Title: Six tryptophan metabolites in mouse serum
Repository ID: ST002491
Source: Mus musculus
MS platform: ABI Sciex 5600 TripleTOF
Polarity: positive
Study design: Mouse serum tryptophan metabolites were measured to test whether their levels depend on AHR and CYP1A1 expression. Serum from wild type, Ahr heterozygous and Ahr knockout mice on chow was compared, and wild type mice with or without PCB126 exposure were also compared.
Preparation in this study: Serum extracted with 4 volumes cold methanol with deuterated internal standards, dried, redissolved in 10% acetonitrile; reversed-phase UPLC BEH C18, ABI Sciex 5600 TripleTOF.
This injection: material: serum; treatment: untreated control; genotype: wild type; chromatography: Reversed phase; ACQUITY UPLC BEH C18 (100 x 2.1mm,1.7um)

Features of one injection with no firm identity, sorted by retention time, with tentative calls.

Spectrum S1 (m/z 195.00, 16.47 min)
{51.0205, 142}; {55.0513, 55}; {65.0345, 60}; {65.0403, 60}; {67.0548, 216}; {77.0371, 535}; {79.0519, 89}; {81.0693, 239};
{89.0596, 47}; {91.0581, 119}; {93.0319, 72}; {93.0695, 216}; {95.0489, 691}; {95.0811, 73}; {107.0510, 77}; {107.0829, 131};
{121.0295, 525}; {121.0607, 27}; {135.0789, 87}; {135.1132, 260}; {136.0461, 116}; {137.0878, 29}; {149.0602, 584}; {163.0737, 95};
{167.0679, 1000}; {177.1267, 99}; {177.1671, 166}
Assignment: No confident match or formula.

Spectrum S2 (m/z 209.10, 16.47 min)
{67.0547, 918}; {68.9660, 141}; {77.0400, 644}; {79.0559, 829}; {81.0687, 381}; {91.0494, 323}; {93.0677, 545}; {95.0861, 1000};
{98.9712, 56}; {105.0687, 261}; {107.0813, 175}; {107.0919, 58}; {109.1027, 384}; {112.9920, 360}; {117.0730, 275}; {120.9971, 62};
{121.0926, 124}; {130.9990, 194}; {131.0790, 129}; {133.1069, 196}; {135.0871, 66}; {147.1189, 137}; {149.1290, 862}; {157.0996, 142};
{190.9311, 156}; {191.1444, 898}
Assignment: Reads as inorganic or metal-containing ion. A better scan would help confirm this.

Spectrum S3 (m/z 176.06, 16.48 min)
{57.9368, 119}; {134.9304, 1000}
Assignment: Reads as inorganic or metal-containing ion. A better scan would help confirm this.
